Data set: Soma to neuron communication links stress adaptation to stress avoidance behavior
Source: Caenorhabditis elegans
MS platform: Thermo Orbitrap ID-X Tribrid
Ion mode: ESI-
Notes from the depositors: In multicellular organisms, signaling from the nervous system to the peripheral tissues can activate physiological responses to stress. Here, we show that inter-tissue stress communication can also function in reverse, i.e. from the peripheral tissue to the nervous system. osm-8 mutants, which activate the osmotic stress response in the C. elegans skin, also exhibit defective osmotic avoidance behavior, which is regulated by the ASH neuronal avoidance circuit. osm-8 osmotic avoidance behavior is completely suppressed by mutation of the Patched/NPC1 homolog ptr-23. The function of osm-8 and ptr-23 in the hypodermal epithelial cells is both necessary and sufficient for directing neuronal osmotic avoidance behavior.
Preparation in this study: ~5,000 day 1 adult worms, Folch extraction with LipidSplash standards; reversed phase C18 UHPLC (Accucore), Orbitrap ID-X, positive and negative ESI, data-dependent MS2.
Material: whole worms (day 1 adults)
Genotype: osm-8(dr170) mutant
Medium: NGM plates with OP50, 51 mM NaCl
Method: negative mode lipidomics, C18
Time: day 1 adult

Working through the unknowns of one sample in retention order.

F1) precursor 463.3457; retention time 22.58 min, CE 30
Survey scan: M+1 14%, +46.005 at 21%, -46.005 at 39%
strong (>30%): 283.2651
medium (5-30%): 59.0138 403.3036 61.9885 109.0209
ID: Formula candidates: C25H51O5S- (55% of fragment height); C27H48N2O2P- (68% of fragment height).

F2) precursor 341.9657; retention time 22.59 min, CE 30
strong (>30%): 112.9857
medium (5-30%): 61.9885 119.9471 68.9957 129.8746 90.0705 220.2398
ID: Reads as inorganic or metal-containing ion. A better scan would help confirm this. Estimated probability 0.78.

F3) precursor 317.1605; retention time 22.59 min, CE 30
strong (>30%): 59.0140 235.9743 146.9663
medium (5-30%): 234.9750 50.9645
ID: Tentative composition C15H25O7-. A better scan would help confirm this. Much of the strong signal is not assigned to this ion. The spectrum may be mixed.

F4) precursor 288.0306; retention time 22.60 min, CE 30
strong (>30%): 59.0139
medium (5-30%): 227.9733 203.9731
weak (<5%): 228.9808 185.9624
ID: Formula candidates: C7H15NO7PS- (91% of fragment height). The spectrum may be mixed.

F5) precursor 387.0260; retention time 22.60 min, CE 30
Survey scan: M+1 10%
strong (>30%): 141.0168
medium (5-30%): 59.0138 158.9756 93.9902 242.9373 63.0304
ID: Reads as salt cluster ion (C10H15O10Na4-). Estimated probability 0.83.

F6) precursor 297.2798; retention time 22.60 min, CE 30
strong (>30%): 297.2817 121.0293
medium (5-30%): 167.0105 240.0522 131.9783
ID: Tentative composition C19H37O2-. The spectrum may be mixed.

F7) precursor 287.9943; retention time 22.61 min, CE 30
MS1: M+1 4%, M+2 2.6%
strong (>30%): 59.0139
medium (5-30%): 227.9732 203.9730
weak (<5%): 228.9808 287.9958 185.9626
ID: Neutral losses: C2H4O2 to 227.9732. Formula candidates: C8H8N3O5P2- (100% of fragment height). The first would be C8H9N3O5P2 as [M-H]-. Assuming C8H8N3O5P2-: fragment formulas: 227.9732 C6H4N3O3P2-, 203.9730 C4H4N3O3P2-, 59.0139 C2H3O2-.

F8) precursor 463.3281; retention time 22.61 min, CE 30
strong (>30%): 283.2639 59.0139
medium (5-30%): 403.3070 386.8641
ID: Tentative composition C24H47O8-. This ion alone may not settle the call. Estimated probability 0.76. The spectrum may be mixed.
Peak formulas, by exact mass: 59.0139 C2H3O2- | 283.2639 C18H35O2- | 403.3070 C22H43O6- (loss of C2H4O2)
